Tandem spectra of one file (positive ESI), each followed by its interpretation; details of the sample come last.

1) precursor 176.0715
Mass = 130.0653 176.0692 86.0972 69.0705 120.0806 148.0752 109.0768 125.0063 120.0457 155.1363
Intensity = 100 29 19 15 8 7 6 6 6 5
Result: Mass differences fit CH2O2 to 130.0653. By mass alone: 130.0653 C9H8N+, 120.0806 C8H10N+. Possible markers: 130.0653 (indole methylene). No formula scored well. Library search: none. Retention 492 s.

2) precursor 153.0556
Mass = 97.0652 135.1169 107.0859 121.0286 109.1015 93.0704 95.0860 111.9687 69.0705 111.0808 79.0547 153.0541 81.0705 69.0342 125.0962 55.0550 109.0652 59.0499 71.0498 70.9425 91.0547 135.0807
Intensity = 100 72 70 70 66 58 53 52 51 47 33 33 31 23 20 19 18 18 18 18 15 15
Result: Mass differences fit CH4O to 121.0286, CO2 to 109.0652, C2H2O3 to 79.0547. By mass alone: 109.0652 C7H9O+, 97.0652 C6H9O+, 93.0704 C7H9+, 91.0547 C7H7+, 81.0705 C6H9+, 79.0547 C6H7+, 71.0498 C4H7O+, 69.0342 C4H5O+, 59.0499 C3H7O+, 55.0550 C4H7+. Possible markers: 91.0547 (benzyl or tropylium). No formula scored well. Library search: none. Retention 487 s.

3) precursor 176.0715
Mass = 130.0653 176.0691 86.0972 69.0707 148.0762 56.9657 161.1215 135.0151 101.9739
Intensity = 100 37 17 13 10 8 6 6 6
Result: Mass differences fit CO to 148.0762, CH2O2 to 130.0653. By mass alone: 130.0653 C9H8N+. Possible markers: 130.0653 (indole methylene). No formula scored well. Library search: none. Retention 492 s.

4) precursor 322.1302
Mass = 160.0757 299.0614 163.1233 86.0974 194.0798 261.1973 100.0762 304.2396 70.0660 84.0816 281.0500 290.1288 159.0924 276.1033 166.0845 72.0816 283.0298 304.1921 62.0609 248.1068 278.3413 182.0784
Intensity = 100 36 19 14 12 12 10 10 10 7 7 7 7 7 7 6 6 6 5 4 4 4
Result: By mass alone: 163.1233 C10H15N2+, 159.0924 C10H11N2+, 100.0762 C5H10NO+, 84.0816 C5H10N+, 72.0816 C4H10N+. No formula scored well. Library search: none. Retention 486 s.

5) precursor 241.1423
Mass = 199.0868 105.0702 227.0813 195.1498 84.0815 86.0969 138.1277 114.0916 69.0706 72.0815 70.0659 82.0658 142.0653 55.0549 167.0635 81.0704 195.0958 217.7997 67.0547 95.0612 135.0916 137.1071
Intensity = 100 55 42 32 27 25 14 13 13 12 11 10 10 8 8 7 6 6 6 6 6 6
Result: By mass alone: 138.1277 C9H16N+, 137.1071 C8H13N2+, 135.0916 C8H11N2+, 105.0702 C8H9+, 95.0612 C5H7N2+, 86.0969 C5H12N+, 84.0815 C5H10N+, 82.0658 C5H8N+, 81.0704 C6H9+, 72.0815 C4H10N+, 70.0659 C4H8N+, 69.0706 C5H9+, 67.0547 C5H7+, 55.0549 C4H7+. Possible markers: 86.0969 (leucine or isoleucine immonium), 84.0815 (lysine or pipecolate immonium). No formula scored well. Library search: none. Retention 488 s.

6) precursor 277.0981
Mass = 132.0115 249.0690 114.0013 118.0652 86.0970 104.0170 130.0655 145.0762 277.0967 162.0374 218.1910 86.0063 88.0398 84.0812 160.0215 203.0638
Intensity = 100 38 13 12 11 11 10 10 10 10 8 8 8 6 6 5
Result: By mass alone: 145.0762 C9H9N2+, 130.0655 C9H8N+, 118.0652 C8H8N+, 88.0398 C3H6NO2+, 86.0970 C5H12N+, 84.0812 C5H10N+. No formula scored well. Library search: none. Retention 489 s.

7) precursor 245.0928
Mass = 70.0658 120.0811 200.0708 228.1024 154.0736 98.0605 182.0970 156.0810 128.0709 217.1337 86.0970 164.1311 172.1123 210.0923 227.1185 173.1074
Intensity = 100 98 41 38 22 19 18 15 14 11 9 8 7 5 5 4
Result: Ion formula probably C13H13N2O3+. Retention 484 s.
Peak formulas, by exact mass: 70.0658: C4H8N+ (loss of C9H5NO3) | 98.0605: C5H8NO+ (loss of C8H5NO2) | 120.0811: C8H10N+ (loss of C5H3NO3) | 154.0736: C7H10N2O2+• | 156.0810: C11H10N+ (loss of C2H3NO3) | 173.1074: C11H13N2+ (loss of C2O3) | 200.0708: C12H10NO2+ (loss of CH3NO)

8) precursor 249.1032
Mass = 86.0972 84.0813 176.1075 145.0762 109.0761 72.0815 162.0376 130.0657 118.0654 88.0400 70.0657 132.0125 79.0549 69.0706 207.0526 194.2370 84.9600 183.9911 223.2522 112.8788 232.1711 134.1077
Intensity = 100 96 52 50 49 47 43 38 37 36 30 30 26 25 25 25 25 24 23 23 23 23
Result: By mass alone: 130.0657 C9H8N+, 109.0761 C6H9N2+, 88.0400 C3H6NO2+, 86.0972 C5H12N+, 84.0813 C5H10N+, 79.0549 C6H7+, 72.0815 C4H10N+, 70.0657 C4H8N+, 69.0706 C5H9+. Possible markers: 130.0657 (indole methylene), 86.0972 (leucine or isoleucine immonium), 84.0813 (lysine or pipecolate immonium). No formula scored well. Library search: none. Retention 489 s.

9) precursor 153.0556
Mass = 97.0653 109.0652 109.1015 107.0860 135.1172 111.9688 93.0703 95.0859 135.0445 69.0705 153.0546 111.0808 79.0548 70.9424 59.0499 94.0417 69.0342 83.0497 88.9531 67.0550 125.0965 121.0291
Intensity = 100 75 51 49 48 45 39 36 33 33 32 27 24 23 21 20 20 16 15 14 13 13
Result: Mass differences fit H2O to 135.0445, CO2 to 109.0652, C2H2O3 to 79.0548, C3H2O3 to 67.0550. By mass alone: 109.0652 C7H9O+, 97.0653 C6H9O+, 93.0703 C7H9+, 83.0497 C5H7O+, 79.0548 C6H7+, 69.0342 C4H5O+, 67.0550 C5H7+, 59.0499 C3H7O+. No formula scored well. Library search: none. Retention 496 s.

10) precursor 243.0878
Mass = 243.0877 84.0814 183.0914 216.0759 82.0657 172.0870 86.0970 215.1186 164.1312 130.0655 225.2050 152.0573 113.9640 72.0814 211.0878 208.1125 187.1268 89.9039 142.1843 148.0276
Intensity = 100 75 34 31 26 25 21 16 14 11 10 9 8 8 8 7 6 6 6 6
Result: Ion formula probably C12H11N4O2+. Retention 488 s.

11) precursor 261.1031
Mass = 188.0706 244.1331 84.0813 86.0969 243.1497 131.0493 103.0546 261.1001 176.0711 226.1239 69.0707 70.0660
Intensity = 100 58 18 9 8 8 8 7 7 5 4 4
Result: By mass alone: 103.0546 C8H7+, 86.0969 C5H12N+, 84.0813 C5H10N+. Possible markers: 84.0813 (lysine or pipecolate immonium). No formula scored well. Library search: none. Retention 489 s.

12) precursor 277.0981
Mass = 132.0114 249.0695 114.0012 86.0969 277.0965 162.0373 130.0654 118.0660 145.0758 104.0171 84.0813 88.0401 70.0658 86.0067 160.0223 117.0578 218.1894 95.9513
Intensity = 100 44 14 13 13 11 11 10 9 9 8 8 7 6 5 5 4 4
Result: By mass alone: 145.0758 C9H9N2+, 130.0654 C9H8N+, 118.0660 C8H8N+, 88.0401 C3H6NO2+, 86.0969 C5H12N+, 84.0813 C5H10N+, 70.0658 C4H8N+. No formula scored well. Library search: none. Retention 489 s.

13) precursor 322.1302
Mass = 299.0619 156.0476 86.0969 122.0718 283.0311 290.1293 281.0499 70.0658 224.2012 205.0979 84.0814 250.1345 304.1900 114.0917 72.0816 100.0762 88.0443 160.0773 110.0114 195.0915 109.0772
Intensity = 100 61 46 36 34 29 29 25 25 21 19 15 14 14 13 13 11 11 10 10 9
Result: Mass differences fit C6H10O5 to 160.0773. By mass alone: 122.0718 C6H8N3+, 114.0917 C6H12NO+, 100.0762 C5H10NO+, 86.0969 C5H12N+, 84.0814 C5H10N+, 72.0816 C4H10N+, 70.0658 C4H8N+. Possible markers: 86.0969 (leucine or isoleucine immonium), 84.0814 (lysine or pipecolate immonium), 70.0658 (proline immonium). No formula scored well. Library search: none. Retention 490 s.

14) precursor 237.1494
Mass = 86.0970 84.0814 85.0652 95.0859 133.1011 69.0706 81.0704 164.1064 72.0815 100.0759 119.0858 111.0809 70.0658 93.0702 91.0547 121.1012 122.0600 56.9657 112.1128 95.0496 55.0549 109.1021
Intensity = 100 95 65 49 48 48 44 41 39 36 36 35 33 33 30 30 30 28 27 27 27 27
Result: By mass alone: 133.1011 C10H13+, 121.1012 C9H13+, 119.0858 C9H11+, 112.1128 C7H14N+, 111.0809 C7H11O+, 100.0759 C5H10NO+, 95.0859 C7H11+, 95.0496 C6H7O+, 93.0702 C7H9+, 91.0547 C7H7+, 86.0970 C5H12N+, 85.0652 C5H9O+, 84.0814 C5H10N+, 81.0704 C6H9+, 72.0815 C4H10N+, 70.0658 C4H8N+, 69.0706 C5H9+, 55.0549 C4H7+. Possible markers: 91.0547 (benzyl or tropylium), 86.0970 (leucine or isoleucine immonium), 84.0814 (lysine or pipecolate immonium). No formula scored well. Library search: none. Retention 484 s.

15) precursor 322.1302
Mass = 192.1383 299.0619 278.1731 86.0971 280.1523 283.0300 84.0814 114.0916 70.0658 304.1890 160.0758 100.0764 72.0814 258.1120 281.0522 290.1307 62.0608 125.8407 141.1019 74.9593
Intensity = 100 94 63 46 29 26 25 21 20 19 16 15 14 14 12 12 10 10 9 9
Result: By mass alone: 114.0916 C6H12NO+, 100.0764 C5H10NO+, 86.0971 C5H12N+, 84.0814 C5H10N+, 72.0814 C4H10N+, 70.0658 C4H8N+, 62.0608 C2H8NO+. Possible markers: 86.0971 (leucine or isoleucine immonium), 84.0814 (lysine or pipecolate immonium), 70.0658 (proline immonium). No formula scored well. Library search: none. Retention 494 s.

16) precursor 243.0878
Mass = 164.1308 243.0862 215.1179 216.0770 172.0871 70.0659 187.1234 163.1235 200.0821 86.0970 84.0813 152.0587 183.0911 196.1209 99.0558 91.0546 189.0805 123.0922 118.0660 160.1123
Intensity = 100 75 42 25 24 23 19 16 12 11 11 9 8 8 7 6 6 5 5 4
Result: Mass differences fit HCN to 216.0770, HNCO to 200.0821. By mass alone: 172.0871 C10H10N3+, 99.0558 C4H7N2O+, 91.0546 C7H7+, 70.0659 C4H8N+. Possible markers: 70.0659 (proline immonium). No formula scored well. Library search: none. Retention 484 s.

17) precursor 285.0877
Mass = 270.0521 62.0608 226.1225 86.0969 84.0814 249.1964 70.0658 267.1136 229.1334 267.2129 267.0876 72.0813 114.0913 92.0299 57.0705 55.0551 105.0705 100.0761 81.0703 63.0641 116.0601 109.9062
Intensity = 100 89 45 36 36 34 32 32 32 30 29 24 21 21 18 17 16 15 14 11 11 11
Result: By mass alone: 105.0705 C8H9+, 100.0761 C5H10NO+, 84.0814 C5H10N+, 81.0703 C6H9+, 72.0813 C4H10N+, 70.0658 C4H8N+, 62.0608 C2H8NO+, 57.0705 C4H9+. Possible markers: 84.0814 (lysine or pipecolate immonium), 70.0658 (proline immonium). No formula scored well. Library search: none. Retention 489 s.

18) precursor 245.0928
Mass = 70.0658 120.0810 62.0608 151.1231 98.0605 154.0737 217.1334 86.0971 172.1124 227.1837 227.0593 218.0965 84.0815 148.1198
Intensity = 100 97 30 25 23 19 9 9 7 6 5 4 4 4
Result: C13H13N2O3+; most likely C13H12N2O3 as [M+H]+. No structure assigned. Retention 488 s.
Peak formulas, by exact mass: 70.0658: C4H8N+ (loss of C9H5NO3) | 98.0605: C5H8NO+ (loss of C8H5NO2) | 120.0810: C8H10N+ (loss of C5H3NO3) | 154.0737: C7H10N2O2+•

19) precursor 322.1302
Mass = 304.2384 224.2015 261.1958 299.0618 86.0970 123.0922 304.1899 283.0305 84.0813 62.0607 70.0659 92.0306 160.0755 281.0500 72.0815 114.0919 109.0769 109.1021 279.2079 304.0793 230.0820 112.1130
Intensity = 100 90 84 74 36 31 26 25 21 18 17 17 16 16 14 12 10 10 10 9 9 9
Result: By mass alone: 123.0922 C7H11N2+, 114.0919 C6H12NO+, 112.1130 C7H14N+, 109.1021 C8H13+, 109.0769 C6H9N2+, 86.0970 C5H12N+, 84.0813 C5H10N+, 72.0815 C4H10N+, 70.0659 C4H8N+, 62.0607 C2H8NO+. Possible markers: 86.0970 (leucine or isoleucine immonium), 84.0813 (lysine or pipecolate immonium), 70.0659 (proline immonium). No formula scored well. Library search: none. Retention 482 s.

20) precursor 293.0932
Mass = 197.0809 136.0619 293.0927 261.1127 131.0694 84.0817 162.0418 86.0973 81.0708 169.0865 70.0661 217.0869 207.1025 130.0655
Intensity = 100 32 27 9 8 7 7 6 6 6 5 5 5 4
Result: By mass alone: 162.0418 C6H4N5O+, 136.0619 C5H6N5+. Possible markers: 136.0619 (protonated adenine). No formula scored well. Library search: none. Retention 485 s.

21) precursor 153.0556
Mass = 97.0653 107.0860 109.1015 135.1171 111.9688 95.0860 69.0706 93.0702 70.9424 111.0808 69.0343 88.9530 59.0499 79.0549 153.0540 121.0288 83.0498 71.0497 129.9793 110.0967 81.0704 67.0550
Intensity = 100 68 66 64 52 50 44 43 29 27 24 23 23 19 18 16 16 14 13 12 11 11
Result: Mass differences fit CH4O to 121.0288, C2H2O3 to 79.0549, C3H2O3 to 67.0550. By mass alone: 97.0653 C6H9O+, 93.0702 C7H9+, 83.0498 C5H7O+, 81.0704 C6H9+, 79.0549 C6H7+, 71.0497 C4H7O+, 69.0343 C4H5O+, 67.0550 C5H7+, 59.0499 C3H7O+. No formula scored well. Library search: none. Retention 492 s.

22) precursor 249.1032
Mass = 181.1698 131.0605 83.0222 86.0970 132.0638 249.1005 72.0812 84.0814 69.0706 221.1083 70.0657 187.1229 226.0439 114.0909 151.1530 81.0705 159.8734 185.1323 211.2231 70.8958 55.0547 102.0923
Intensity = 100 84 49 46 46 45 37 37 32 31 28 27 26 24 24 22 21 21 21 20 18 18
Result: Mass differences fit CO to 221.1083. By mass alone: 131.0605 C8H7N2+, 86.0970 C5H12N+, 84.0814 C5H10N+, 81.0705 C6H9+, 72.0812 C4H10N+, 70.0657 C4H8N+, 69.0706 C5H9+, 55.0547 C4H7+. Possible markers: 86.0970 (leucine or isoleucine immonium), 84.0814 (lysine or pipecolate immonium), 70.0657 (proline immonium). No formula scored well. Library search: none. Retention 484 s.

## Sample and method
Source: Caenorhabditis elegans
Mass spectrometer: Q Exactive HF
Study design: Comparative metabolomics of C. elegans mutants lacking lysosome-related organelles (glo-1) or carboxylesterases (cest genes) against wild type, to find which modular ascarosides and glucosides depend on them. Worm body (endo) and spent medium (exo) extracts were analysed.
Sample: genotype: wild type (N2); material: spent medium (exo-metabolome); method: MS2 acquisition: prm
Title: Modular metabolite assembly in C. elegans depends on carboxylesterases and formation of lysosome-related organelles
Tags: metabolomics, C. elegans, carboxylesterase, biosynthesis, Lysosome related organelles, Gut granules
